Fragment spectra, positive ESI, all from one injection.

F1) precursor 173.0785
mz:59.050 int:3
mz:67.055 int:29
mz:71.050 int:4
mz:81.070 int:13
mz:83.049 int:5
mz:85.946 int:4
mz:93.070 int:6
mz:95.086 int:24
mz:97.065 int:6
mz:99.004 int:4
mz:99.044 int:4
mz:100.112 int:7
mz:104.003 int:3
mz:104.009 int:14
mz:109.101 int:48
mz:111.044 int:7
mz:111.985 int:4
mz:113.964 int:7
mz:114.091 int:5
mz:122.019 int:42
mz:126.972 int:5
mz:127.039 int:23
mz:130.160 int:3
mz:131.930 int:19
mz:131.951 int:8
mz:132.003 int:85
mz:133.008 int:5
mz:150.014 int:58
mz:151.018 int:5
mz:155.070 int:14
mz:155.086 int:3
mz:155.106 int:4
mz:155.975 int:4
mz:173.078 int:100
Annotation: Ion formula probably C6H14NaO4+. The call may need more than this one scan. Some main peaks are unassigned, so the spectrum may be mixed. Retention 439 s.

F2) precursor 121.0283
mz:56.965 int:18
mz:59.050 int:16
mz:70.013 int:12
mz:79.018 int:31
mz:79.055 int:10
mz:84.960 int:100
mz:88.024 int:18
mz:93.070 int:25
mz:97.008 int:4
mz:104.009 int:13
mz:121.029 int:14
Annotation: Probably not a sample metabolite as such: calcium adduct ion, CaCH9N2O2+. Retention 440 s.

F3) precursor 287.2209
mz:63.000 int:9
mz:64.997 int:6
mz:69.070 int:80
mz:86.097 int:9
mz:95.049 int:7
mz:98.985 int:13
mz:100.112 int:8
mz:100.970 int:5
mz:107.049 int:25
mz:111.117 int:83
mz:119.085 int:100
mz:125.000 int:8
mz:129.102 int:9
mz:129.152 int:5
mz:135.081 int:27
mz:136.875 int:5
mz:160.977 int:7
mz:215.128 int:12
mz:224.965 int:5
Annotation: [M+H]+ of C16H30O4, probably 2,2,4-Trimethyl-1,3-pentadienol diisobutyrate, CC(C)C(=O)OCC(C)(C)C(OC(=O)C(C)C)C(C)C. Retention 442 s.
Candidates for C16H30O4 [M+H]+, with the chance of each: 2,2,4-Trimethyl-1,3-pentadienol diisobutyrate, CC(C)C(=O)OCC(C)(C)C(OC(=O)C(C)C)C(C)C: 79%; other: 21%
Assigned peaks: 69.070 C5H9+; 95.049 C6H7O+ loss of C10H24O3; 107.049 C7H7O+ loss of C9H24O3; 111.117 C8H15+ loss of C8H16O4; 119.085 C9H11+ loss of C7H20O4; 135.081 C9H11O+ loss of C7H20O3; 215.128 C11H19O4+ loss of C5H12

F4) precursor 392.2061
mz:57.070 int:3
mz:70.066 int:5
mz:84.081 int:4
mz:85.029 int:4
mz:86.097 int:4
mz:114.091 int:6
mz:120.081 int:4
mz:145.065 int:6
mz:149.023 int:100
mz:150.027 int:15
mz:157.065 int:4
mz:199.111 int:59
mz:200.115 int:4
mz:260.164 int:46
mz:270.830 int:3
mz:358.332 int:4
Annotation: [M+H]+ of C22H25N5O2; a weak lead is Roquefortine D, C=CC(C)(C)C12CC3C(=O)NC(Cc4cnc[nH]4)C(=O)N3C1Nc1ccccc12 or something close to it. This scan alone may not settle the call. Retention 442 s.
Candidates for C22H25N5O2 [M+H]+, with the chance of each: Roquefortine D, C=CC(C)(C)C12CC3C(=O)NC(Cc4cnc[nH]4)C(=O)N3C1Nc1ccccc12: 45%; CC(C)=CCC12CC3C(=O)NC(Cc4cnc[nH]4)C(=O)N3C1Nc1ccccc12: 9%; CC(C)=CCc1[nH]c2ccccc2c1CC1NC(=O)C(Cc2cnc[nH]2)NC1=O: 5%; other: 41%
Assigned peaks: 70.066 C4H8N+; 84.081 C5H10N+; 114.091 C6H12NO+; 145.065 C10H9O+; 199.111 C14H15O+ loss of C8H11N5O; 260.164 C16H22NO2+ loss of C6H4N4

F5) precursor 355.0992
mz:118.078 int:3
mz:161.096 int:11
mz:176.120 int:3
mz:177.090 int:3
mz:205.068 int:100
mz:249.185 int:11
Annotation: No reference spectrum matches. Formula candidates: C14H20NaO9+ (68% of fragment height). The first would be C14H20O9 as [M+Na]+. If C14H20NaO9+: fragments: 205.068 C6H14NaO6+, 161.096 C11H13O+. Retention 444 s.

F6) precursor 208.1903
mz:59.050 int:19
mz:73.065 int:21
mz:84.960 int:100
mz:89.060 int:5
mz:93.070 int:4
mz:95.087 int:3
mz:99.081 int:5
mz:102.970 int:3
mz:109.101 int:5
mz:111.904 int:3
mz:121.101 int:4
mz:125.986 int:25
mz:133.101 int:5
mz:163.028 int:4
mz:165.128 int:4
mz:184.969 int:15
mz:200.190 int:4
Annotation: Ion formula probably C10H26NO3+. This scan alone may not settle the call. Some main peaks are unassigned, so the spectrum may be mixed. Retention 444 s.

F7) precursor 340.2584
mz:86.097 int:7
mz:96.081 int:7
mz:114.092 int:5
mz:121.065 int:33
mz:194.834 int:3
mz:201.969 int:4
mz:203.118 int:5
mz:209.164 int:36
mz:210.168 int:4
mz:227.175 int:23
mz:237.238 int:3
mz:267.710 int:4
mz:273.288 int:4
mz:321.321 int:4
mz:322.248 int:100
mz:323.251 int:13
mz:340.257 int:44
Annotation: [M+H]+ of C18H33N3O3, probably O=C1CCCCCNC(=O)CCCCCNC(=O)CCCCCN1. Retention 448 s.
Candidates for C18H33N3O3 [M+H]+, with the chance of each: O=C1CCCCCNC(=O)CCCCCNC(=O)CCCCCN1: 73%; other: 27%
Assigned peaks: 86.097 C5H12N+; 96.081 C6H10N+; 114.092 C6H12NO+; 121.065 C8H9O+; 209.164 C12H21N2O+ loss of C6H13NO2; 227.175 C12H23N2O2+ loss of C6H11NO; 322.248 C18H32N3O2+ loss of H2O; 340.257 precursor

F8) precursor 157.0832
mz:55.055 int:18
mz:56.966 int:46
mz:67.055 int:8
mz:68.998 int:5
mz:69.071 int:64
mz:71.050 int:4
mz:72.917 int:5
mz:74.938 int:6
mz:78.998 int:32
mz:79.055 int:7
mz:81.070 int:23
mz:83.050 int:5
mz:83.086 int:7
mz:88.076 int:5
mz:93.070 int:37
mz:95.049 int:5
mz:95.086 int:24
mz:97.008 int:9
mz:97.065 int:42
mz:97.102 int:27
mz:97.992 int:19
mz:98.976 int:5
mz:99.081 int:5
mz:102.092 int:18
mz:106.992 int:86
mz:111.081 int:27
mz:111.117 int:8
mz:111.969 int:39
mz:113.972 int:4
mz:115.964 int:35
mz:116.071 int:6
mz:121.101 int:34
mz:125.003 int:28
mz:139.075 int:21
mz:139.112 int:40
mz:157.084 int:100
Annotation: Ion formula probably C6H14NaO3+. This scan alone may not settle the call. Some main peaks are unassigned, so the spectrum may be mixed. Retention 449 s.

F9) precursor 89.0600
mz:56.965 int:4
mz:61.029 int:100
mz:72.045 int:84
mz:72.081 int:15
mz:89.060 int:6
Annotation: Tentatively Ethyl acetate, CCOC(C)=O (C4H8O2, [M+H]+). This scan alone may not settle the call. Retention 449 s.
Candidates for C4H8O2 [M+H]+, with the chance of each: Ethyl acetate, CCOC(C)=O: 66%; other: 34%
Assigned peaks: 61.029 C2H5O2+ loss of C2H4; 89.060 precursor

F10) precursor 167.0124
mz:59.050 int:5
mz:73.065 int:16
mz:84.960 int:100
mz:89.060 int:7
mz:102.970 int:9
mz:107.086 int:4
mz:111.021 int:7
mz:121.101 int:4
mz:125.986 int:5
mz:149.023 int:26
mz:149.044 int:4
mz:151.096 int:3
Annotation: Reads as inorganic or metal-containing ion. This scan alone may not settle the call. Retention 450 s.

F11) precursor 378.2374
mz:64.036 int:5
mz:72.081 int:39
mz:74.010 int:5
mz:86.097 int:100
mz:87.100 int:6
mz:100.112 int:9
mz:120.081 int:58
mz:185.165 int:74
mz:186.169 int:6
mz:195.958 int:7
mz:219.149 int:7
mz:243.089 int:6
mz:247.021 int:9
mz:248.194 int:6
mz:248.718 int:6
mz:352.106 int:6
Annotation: [M+H]+ of C20H31N3O4; a weak lead is Val-Ile-Phe, CCC(C)C(NC(=O)C(N)C(C)C)C(=O)NC(Cc1ccccc1)C(=O)O or something close to it. Class: Polypeptides. Retention 450 s.
Candidates for C20H31N3O4 [M+H]+, with the chance of each: Val-Leu-Phe, CC(C)CC(NC(=O)C(N)C(C)C)C(=O)NC(Cc1ccccc1)C(=O)O: 19%; Val-Ile-Phe, CCC(C)C(NC(=O)C(N)C(C)C)C(=O)NC(Cc1ccccc1)C(=O)O: 8%; other: 73%
Assigned peaks: 72.081 C4H10N+; 86.097 C5H12N+; 100.112 C6H14N+; 120.081 C8H10N+; 185.165 C10H21N2O+ loss of C10H11NO3; 219.149 C13H19N2O+ loss of C7H13NO3

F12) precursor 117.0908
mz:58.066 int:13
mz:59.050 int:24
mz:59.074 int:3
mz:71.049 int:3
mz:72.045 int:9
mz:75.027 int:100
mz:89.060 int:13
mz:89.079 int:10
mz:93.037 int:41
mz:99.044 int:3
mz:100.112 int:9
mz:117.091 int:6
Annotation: Ion C6H13O2+, likely [M+H]+ of C6H12O2; structure open. Some main peaks are unassigned, so the spectrum may be mixed. Retention 450 s.

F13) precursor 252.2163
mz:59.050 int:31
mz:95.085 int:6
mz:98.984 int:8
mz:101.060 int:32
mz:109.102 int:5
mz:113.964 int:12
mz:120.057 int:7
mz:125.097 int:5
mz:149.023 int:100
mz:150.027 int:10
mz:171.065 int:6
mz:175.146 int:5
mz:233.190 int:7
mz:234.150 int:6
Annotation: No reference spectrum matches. No formula scored well. Retention 451 s.

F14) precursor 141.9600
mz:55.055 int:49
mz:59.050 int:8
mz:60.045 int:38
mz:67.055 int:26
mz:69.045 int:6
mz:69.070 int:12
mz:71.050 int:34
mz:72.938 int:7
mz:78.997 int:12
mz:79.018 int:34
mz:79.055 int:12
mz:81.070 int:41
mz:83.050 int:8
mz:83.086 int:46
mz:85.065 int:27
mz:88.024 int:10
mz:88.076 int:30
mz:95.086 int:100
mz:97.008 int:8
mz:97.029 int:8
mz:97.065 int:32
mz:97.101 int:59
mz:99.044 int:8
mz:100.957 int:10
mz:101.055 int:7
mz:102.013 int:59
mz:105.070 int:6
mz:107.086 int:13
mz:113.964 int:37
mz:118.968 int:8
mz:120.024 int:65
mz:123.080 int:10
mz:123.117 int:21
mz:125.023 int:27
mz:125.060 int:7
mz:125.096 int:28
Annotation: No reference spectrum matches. No formula scored well. Retention 451 s.

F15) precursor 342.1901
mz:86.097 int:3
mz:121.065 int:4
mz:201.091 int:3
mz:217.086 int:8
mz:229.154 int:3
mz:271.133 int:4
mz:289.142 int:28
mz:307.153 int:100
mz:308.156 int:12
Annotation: Ion formula probably C17H28NO6+. Retention 453 s.
Assigned peaks: 289.142 C17H21O4+ loss of 2 H2O + NH3; 307.153 C17H23O5+ loss of H2O + NH3

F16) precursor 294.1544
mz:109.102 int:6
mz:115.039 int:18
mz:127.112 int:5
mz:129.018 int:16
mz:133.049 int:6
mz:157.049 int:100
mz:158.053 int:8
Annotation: [M+NH4]+ of C12H20O7, probably Triethyl citrate, CCOC(=O)CC(O)(CC(=O)OCC)C(=O)OCC. Class: Carboxylic acids and derivatives. Retention 454 s.
Candidates for C12H20O7 [M+NH4]+, with the chance of each: Triethyl citrate, CCOC(=O)CC(O)(CC(=O)OCC)C(=O)OCC: 87%; other: 13%
Assigned peaks: 109.102 C8H13+ loss of C4H11NO7; 115.039 C5H7O3+ loss of C7H17NO4; 127.112 C8H15O+ loss of C4H9NO6; 129.018 C5H5O4+ loss of C7H19NO3; 133.049 C5H9O4+ loss of C7H15NO3; 157.049 C7H9O4+ loss of C5H15NO3

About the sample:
Organisms in the study include: Bacteria, Fungi
Acquired on: Q Exactive Plus
Sample: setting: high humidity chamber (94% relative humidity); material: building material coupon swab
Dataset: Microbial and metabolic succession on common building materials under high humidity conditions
Keywords: metabolomics, built environment
Repository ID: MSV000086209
